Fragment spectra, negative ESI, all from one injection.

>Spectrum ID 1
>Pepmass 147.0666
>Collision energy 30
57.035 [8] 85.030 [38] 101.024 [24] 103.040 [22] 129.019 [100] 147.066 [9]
Ion formula C6H11O4-; adduct and structure open. The spectrum may be mixed. RT 1.3 min.

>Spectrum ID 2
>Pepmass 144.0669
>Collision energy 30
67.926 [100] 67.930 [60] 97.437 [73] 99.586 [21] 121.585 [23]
Ion formula C6H10NO3-; adduct and structure open. A better scan would help confirm this. Much of the strong signal is not assigned to this ion. RT 1.3 min.

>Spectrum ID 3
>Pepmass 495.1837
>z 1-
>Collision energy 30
59.014 [31](C2H3O2-) 71.014 [4](C3H3O2-) 83.014 [6](C4H3O2-) 89.025 [47](C3H5O3-) 100.040 [22](C4H6NO2-) 101.024 [38](C4H5O3-) 119.035 [100](C4H7O4-) 142.051 [15](C6H8NO3-)
154.051 [8](C7H8NO3-) 184.061 [4](C8H10NO4-) 202.073 [6](C8H12NO5-) 220.083 [58](C8H14NO6-) 345.131 [11](C14H21N2O8-) 405.153 [4](C16H25N2O10- loss of C3H6O3)
Tentatively (NAG)(NAM)-None, CC(=O)NC1C(OC2C(CO)OC(O)C(NC(C)=O)C2OC(C)C(=O)O)OC(CO)C(O)C1O (C19H32N2O13, [M-H]-). Likely class: Organooxygen compounds. Estimated probability 0.55. RT 1.4 min.
Candidates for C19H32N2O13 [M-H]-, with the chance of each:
- (NAG)(NAM)-None, CC(=O)NC1C(OC2C(CO)OC(O)C(NC(C)=O)C2OC(C)C(=O)O)OC(CO)C(O)C1O 0.55
- CC(=O)NC(C=O)C(OC(C)C(=O)O)C(OC1OC(CO)C(O)C(O)C1NC(C)=O)C(O)CO 0.06
- CC(=O)NC1C(OC2C(O)C(CO)OC(OC(C=O)CO)C2NC(C)=O)OC(CO)C(O)C1O 0.04
- CCOC(=O)CC(=O)NC1C(O)OC(CO)C(OC2OC(CO)C(O)C(O)C2NC(C)=O)C1O 0.03
- CC(=O)NC1C(O)OC(CO)C(O)C1OC(C)(C(=O)O)C1OC(CO)C(O)C(O)C1NC(C)=O 0.03
- none of these 0.29

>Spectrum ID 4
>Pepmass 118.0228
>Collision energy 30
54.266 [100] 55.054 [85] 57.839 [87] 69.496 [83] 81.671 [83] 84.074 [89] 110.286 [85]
Ion formula probably C4H5O4-. The selected precursor is its M+1 isotope peak. RT 1.4 min.

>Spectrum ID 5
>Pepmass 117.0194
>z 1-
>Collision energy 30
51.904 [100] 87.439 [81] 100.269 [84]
Ion formula C4H5O4-; adduct and structure open. Another ion of the same compound would help confirm this. Much of the strong signal is not assigned to this ion. RT 1.4 min.

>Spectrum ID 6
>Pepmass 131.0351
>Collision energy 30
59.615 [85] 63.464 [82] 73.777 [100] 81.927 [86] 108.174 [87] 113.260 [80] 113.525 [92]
Ion formula C5H7O4-; adduct and structure open. A better scan would help confirm this. Much of the strong signal is not assigned to this ion. RT 1.4 min.

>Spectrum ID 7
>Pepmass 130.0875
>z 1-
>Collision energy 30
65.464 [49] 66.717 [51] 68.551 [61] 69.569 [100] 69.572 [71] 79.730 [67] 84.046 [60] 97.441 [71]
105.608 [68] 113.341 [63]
Ion formula probably C6H12NO2-. May be an in-source fragment. Much of the strong signal is not assigned to this ion. RT 1.4 min.

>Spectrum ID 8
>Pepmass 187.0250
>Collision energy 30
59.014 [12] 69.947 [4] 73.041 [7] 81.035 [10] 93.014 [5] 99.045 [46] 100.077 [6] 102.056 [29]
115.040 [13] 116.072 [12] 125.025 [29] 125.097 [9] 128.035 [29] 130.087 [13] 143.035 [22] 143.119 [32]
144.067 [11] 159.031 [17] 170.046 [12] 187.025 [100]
C7H7O6-; most likely C7H8O6 as [M-H]-. No structure assigned. RT 1.4 min.

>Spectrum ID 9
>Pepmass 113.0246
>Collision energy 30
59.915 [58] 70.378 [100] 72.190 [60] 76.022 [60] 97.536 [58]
Ion formula probably C5H5O3-. May be an in-source fragment. Much of the strong signal is not assigned to this ion. The spectrum may be mixed. RT 1.4 min.

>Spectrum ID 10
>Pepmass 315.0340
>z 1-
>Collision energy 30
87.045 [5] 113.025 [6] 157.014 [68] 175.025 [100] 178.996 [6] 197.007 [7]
Possibly a dimer of the ion at 157.014. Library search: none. No formula scored well. RT 1.4 min.

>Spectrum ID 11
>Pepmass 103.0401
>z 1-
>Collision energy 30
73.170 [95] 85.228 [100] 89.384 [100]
Ion formula probably C4H7O3-. A better scan would help confirm this. Much of the strong signal is not assigned to this ion. RT 1.5 min.

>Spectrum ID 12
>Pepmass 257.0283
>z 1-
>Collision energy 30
73.030 [14](C3H5O2-) 117.019 [100](C4H5O4-) 257.029 [6](precursor)
C8H10NaO8-; most likely C8H12O8 as [M+Na-2H]-. No structure assigned. Another ion of the same compound would help confirm this. Estimated probability 0.83. RT 1.5 min.

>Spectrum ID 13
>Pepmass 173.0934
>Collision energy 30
69.986 [4] 73.030 [5](C3H5O2-) 73.041 [19](C2H5N2O-) 100.077 [6](C5H10NO- loss of C2H3NO2) 111.009 [5] 111.045 [5](C6H7O2- loss of CH6N2O) 116.072 [78](C5H10NO2- loss of C2H3NO) 128.965 [19]
129.103 [87](C6H13N2O- loss of CO2) 157.015 [8] 173.093 [100](precursor)
Tentatively Gly-Val, CC(C)C(NC(=O)CN)C(=O)O or a related isomer (C7H14N2O3, [M-H]-). Likely class: Carboxylic acids and derivatives. Estimated probability 0.54. RT 1.5 min.
Candidates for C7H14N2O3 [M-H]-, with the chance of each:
- Gly-Val, CC(C)C(NC(=O)CN)C(=O)O 0.54
- none of these 0.46

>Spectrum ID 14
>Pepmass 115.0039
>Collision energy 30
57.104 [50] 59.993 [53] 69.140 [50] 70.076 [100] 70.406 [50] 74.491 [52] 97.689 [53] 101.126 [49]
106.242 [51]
Ion formula C4H3O4-; adduct and structure open. May be an in-source fragment. Much of the strong signal is not assigned to this ion. RT 1.5 min.

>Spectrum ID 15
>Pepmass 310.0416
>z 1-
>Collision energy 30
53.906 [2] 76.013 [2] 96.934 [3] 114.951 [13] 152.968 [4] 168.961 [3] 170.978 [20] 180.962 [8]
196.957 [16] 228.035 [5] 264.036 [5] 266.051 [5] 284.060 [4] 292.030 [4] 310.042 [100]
Reads as inorganic or metal-containing ion. Estimated probability 0.80. RT 1.5 min.

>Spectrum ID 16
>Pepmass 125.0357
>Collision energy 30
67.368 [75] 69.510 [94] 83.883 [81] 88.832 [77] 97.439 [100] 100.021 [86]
Ion formula probably C5H5N2O2-. A better scan would help confirm this. Much of the strong signal is not assigned to this ion. RT 1.5 min.

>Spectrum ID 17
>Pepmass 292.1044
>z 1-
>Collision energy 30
69.050 [5] 83.014 [5](C4H3O2-) 89.024 [100](C3H5O3-) 101.024 [5](C4H5O3-) 130.087 [39](C6H12NO2-) 142.051 [10](C6H8NO3-) 292.105 [7](precursor)
Tentatively N-Acetylmuramic Acid, CC(=O)NC1C(O)OC(CO)C(O)C1OC(C)C(=O)O or a related isomer (C11H19NO8, [M-H]-). Likely class: Organooxygen compounds. Estimated probability 0.65. RT 1.5 min.
Candidates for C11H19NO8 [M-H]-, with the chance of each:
- N-Acetylmuramic Acid, CC(=O)NC1C(O)OC(CO)C(O)C1OC(C)C(=O)O 0.72
- CC(=O)OC1OC(CO)C(O)C(OC(C)C(=O)O)C1N 0.08
- CC(=O)NC1C(O)OC(CO)C(O)C1OCCC(=O)O 0.03
- CC(=O)NC1C(O)OC(CO)C(O)C1OC(=O)C(C)O 0.03
- none of these 0.14

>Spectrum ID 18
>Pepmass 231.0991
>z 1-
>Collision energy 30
69.046 [6](C3H5N2-) 99.926 [4] 113.036 [9](C4H5N2O2-) 116.072 [100](C5H10NO2-) 126.056 [7](C6H8NO2-) 130.088 [7](C6H12NO2-) 142.088 [4](C7H12NO2- loss of C2H3NO3) 169.099 [9](C8H13N2O2- loss of CH2O3)
187.109 [12](C8H15N2O3- loss of CO2) 196.062 [10](C9H10NO4- loss of H2O + NH3) 213.088 [28](C9H13N2O4- loss of H2O)
[M-H]- of C9H16N2O5; probably Aspartyl-Valine, CC(C)C(NC(=O)C(N)CC(=O)O)C(=O)O or a near isomer. Likely class: Carboxylic acids and derivatives. Estimated probability 0.78. RT 1.5 min.
Candidates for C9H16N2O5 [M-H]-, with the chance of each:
- Aspartyl-Valine, CC(C)C(NC(=O)C(N)CC(=O)O)C(=O)O 0.78
- none of these 0.22

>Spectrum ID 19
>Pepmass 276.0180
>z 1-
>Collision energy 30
102.949 [13] 103.920 [7] 130.087 [8] 186.022 [100](C7H8NO3S- loss of C2H2O4) 187.025 [5] 204.033 [25](C7H10NO4S- loss of C2O3) 230.012 [19](C8H8NO5S- loss of CH2O2) 232.029 [15](C8H10NO5S- loss of CO2)
248.023 [80](C8H10NO6S- loss of CO) 276.022 [5]
Ion formula probably C9H10NO7S-. Estimated probability 0.67. RT 1.5 min.

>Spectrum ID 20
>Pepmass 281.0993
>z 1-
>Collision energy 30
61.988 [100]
Ion formula probably C9H17N2O8-. Estimated probability 0.58. RT 1.6 min.

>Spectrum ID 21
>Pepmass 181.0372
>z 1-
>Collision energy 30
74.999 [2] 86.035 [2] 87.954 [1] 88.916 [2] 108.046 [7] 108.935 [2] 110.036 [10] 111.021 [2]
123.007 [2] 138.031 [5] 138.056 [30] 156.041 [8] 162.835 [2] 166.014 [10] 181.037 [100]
Ion formula C6H5N4O3-; adduct and structure open. RT 1.6 min.

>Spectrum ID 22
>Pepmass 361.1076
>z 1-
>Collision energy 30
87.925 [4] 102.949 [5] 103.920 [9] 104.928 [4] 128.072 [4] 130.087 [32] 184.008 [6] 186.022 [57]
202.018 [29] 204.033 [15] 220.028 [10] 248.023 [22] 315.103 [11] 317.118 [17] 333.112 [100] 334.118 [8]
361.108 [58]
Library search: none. Formula candidates: C14H21N2O7S-, score 0.69; C17H18ClN4O3-, score 0.10. Under C14H21N2O7S-: fragment formulas: 333.112 C13H21N2O6S-, 317.118 C13H21N2O5S-, 315.103 C13H19N2O5S-, 248.023 C8H10NO6S-, 220.028 C7H10NO5S-, 204.033 C7H10NO4S-, 202.018 C7H8NO4S-, 184.008 C7H6NO3S-, 130.087 C6H12NO2-, 128.072 C6H10NO2-. Losses from the precursor: CO to 333.112, CO2 to 317.118. RT 1.6 min.

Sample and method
Mass spectrometer: Thermo Scientific Q Exactive Plus
